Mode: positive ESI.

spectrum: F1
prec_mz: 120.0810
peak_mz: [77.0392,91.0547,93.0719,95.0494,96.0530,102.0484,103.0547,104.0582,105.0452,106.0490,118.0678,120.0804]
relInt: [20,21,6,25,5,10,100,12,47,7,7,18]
ann: ["C6H5+ (loss of C2H5N)","C7H7+ (loss of CH3N)",null,null,null,null,"C8H7+ (loss of NH3)",null,null,null,null,"precursor"]
Composition C8H10N+; not identified further. A better scan would help confirm this. RT 33 s.

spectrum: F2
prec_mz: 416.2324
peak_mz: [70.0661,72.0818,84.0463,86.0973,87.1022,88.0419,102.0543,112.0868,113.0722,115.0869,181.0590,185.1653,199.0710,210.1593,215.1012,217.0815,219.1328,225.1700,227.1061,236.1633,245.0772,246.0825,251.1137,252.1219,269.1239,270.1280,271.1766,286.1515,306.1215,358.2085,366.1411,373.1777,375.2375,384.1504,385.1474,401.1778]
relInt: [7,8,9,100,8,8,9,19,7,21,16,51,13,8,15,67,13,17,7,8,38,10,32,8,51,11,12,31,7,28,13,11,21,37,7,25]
Small ions: 115.0869 C5H11N2O+, 112.0868 C5H10N3+. Formula: undetermined. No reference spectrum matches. RT 189 s.

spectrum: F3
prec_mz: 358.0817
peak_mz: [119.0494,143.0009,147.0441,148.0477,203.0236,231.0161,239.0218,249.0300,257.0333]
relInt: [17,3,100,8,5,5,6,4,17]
Formula: undetermined. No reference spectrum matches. RT 192 s.

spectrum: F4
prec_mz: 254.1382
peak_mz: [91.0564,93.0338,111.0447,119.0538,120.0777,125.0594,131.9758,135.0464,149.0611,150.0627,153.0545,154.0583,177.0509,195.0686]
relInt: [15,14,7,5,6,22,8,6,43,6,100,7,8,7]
Small ions: 111.0447 C6H7O2+, 93.0338 C6H5O+. Formula: undetermined. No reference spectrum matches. RT 29 s.

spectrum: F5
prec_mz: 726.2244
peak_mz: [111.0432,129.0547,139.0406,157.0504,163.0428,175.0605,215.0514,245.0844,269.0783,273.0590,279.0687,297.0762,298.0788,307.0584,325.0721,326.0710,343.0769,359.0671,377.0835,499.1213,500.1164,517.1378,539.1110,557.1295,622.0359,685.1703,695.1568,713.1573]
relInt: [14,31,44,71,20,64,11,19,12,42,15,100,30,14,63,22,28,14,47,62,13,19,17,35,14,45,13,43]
ann: ["C6H7O2+","C6H9O3+",null,"C7H9O4+",null,"C7H11O5+",null,"C17H11NO+•",null,null,null,"C17H13O5+",null,null,"C18H13O6+","C10H16NO11+",null,null,null,null,"C21H24O14+•",null,"C19H25NO17+•",null,null,null,null,null]
Tentatively Chlorogenic Acid, O=C(C=Cc1ccc(O)c(O)c1)OC1CC(O)(C(=O)O)CC(O)C1O (C16H18O9, [2M+NH4]+). Another ion of the same compound would help confirm this. RT 107 s.

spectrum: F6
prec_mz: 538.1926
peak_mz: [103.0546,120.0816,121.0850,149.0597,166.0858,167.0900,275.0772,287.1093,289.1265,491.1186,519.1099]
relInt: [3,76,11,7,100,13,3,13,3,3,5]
ann: [null,"C8H10N+",null,"C9H9O2+","C9H12NO2+",null,null,null,null,null,null]
Tentative composition C25H32NO12+. RT 32 s.

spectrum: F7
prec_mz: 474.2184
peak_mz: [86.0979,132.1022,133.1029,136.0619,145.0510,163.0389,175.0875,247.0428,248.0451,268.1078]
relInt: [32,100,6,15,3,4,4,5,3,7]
Small ions: 136.0619 C5H6N5+, 132.1022 C6H14NO2+. Formula: undetermined. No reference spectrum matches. RT 24 s.

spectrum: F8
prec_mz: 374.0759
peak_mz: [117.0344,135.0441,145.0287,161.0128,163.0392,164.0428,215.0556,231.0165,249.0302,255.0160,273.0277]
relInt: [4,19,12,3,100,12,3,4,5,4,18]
Candidate ion formulas, none certain: C13H17N3O8P+ (88% of fragment height). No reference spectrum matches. RT 129 s.

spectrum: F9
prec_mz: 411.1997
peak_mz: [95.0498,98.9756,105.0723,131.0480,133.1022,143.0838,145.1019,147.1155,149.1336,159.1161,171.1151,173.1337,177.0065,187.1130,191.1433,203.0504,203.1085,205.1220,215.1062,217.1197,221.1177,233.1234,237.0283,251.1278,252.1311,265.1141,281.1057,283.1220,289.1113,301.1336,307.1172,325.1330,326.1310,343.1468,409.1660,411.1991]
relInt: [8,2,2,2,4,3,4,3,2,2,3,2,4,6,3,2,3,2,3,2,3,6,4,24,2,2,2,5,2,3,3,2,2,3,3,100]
ann: ["C6H7O+",null,null,null,"C10H13+",null,"C11H13+",null,null,"C12H15+",null,null,null,null,"C13H19O+",null,null,"C13H17O2+","C14H15O2+ (loss of C5H17NaO6)","C12H18NaO2+ (loss of C7H14O6)","C13H17O3+ (loss of C6H15NaO5)",null,null,"C14H19O4+ (loss of C5H13NaO4)",null,null,null,null,null,null,null,null,null,null,null,"precursor"]
Tentative composition C19H32NaO8+. RT 204 s.

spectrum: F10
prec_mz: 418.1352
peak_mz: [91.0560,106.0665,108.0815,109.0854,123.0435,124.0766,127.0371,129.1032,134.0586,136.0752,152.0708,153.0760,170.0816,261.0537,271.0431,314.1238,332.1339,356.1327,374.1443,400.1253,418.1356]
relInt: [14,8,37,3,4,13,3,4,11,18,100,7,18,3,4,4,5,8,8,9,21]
ann: [null,null,"C7H10N+",null,null,"C7H10NO+",null,null,null,"C8H10NO+","C8H10NO2+",null,"C8H12NO3+",null,null,null,"C14H22NO8+ (loss of C3H2O3)",null,"C16H24NO9+ (loss of CO2)","C17H22NO10+ (loss of H2O)","precursor"]
Likely Cc1ncc(COC2OC(COC(=O)CC(=O)O)C(O)C(O)C2O)c(CO)c1O or a close isomer (C17H23NO11, [M+H]+). RT 26 s.
Ranked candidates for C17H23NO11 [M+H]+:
  73% Cc1ncc(COC2OC(COC(=O)CC(=O)O)C(O)C(O)C2O)c(CO)c1O
  27% other

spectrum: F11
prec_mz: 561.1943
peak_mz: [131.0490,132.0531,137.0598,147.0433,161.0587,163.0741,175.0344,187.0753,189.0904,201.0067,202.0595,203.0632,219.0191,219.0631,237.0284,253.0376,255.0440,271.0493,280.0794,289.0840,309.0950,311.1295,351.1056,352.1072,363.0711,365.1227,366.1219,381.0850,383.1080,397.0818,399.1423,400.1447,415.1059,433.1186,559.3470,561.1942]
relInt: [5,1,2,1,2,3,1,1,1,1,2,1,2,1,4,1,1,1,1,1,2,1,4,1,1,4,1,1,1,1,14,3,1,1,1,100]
ann: ["C9H7O+",null,"C8H9O2+","C9H7O2+",null,null,null,"C12H11O2+","C12H13O2+",null,"C10H11NaO3+•",null,null,"C10H12NaO4+",null,null,null,null,null,"C17H14NaO3+","C13H18NaO7+",null,"C15H20NaO8+",null,"C17H15O9+ (loss of C9H19NaO3)","C18H21O8+ (loss of C8H13NaO4)",null,null,null,null,"C20H24NaO7+ (loss of C6H10O5)",null,null,null,null,"precursor"]
Ion C26H34NaO12+, likely [M+Na]+ of C26H34O12; structure open. RT 201 s.
Ranked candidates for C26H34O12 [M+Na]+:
  21% olivil 4-O-glucopyranoside, COc1cc(CC2(O)COC(c3ccc(OC4OC(CO)C(O)C(O)C4O)c(OC)c3)C2CO)ccc1O
  6% COc1cc(O)cc(CC2(O)COC(c3ccc(OC4OC(CO)C(O)C(O)C4O)c(OC)c3)C2CO)c1
  73% other

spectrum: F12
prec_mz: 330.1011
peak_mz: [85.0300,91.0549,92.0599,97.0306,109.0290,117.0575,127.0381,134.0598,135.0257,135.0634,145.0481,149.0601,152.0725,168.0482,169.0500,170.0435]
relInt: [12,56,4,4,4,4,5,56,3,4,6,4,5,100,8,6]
ann: [null,"C7H7+",null,null,null,null,"C6H7O3+","C8H8NO+ (loss of C6H12O5S)",null,null,null,null,null,"C8H10NOS+ (loss of C6H10O5)",null,null]
Tentatively Desulfobenzylglucosinolate, OCC1OC(SC(Cc2ccccc2)=NO)C(O)C(O)C1O (C14H19NO6S, [M+H]+). Likely class: Organooxygen compounds. RT 46 s.
Ranked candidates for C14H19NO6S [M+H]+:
  54% Desulfobenzylglucosinolate, OCC1OC(SC(Cc2ccccc2)=NO)C(O)C(O)C1O
  46% other

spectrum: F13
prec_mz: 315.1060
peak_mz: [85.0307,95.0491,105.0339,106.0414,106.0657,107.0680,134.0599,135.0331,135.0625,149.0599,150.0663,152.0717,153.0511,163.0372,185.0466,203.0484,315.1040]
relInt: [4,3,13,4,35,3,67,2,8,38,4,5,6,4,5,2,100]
Tentative composition C12H20NaO8+. Another ion of the same compound would help confirm this. RT 39 s.

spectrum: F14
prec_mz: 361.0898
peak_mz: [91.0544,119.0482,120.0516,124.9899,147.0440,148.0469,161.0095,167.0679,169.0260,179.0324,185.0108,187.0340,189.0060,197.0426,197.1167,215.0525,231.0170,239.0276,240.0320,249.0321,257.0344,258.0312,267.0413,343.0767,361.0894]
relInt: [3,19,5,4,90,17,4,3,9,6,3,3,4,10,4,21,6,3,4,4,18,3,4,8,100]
ann: [null,null,null,null,"C9H7O2+",null,null,null,"C9H6NaO2+ (loss of C7H12O6)","C7H8NaO4+ (loss of C9H10O4)",null,null,null,"C7H10NaO5+ (loss of C9H8O3)",null,"C7H12NaO6+ (loss of C9H6O2)",null,null,null,null,null,null,null,null,"precursor"]
Tentatively O=C(C=Cc1ccc(O)cc1)OC1CC(O)(C(=O)O)CC(O)C1O or a related isomer (C16H18O8, [M+Na]+). A better scan would help confirm this. RT 191 s.
Ranked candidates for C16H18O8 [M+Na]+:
  36% O=C(C=Cc1ccc(O)cc1)OC1CC(O)(C(=O)O)CC(O)C1O
  10% 4-P-Coumaroylquinic acid, O=C(C=Cc1ccc(O)cc1)OC1C(O)CC(O)(C(=O)O)CC1O
  3% O=C(C=Cc1ccc(O)cc1)OC(=O)C1(O)CC(O)C(O)C(O)C1
  51% other

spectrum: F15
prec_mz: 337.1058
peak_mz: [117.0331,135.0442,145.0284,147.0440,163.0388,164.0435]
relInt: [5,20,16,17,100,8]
ann: ["C8H5O+","C8H7O2+","C9H5O2+ (loss of C9H13NaO3)","C9H7O2+ (loss of C9H11NaO3)","C9H7O3+ (loss of C9H11NaO2)",null]
Tentatively Diethylene glycol dibenzoate, O=C(OCCOCCOC(=O)c1ccccc1)c1ccccc1 (C18H18O5, [M+Na]+). Another ion of the same compound would help confirm this. RT 198 s.

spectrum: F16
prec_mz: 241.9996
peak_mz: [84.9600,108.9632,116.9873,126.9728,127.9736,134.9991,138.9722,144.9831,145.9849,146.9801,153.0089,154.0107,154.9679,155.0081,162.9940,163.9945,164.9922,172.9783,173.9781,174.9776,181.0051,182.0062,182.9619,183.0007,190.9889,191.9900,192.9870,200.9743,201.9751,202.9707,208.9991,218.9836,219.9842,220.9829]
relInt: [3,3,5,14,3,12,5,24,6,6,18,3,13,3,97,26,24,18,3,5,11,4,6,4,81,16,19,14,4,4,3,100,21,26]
Reads as inorganic or metal-containing ion. A better scan would help confirm this. RT 13 s.

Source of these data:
Source given for the study: food metagenome
Acquired on: maXis
Study design: A large collection of diverse food and beverage samples analysed by untargeted LC-MS/MS under the Global FoodOmics protocol. The data are used to build a food chemical inventory and molecular family trees (Qemistree). There is no experimental intervention.
Run details: material: Garden nasturtium leaf; method: dilution 1x
Study: GFOP - subsets - Qemistree
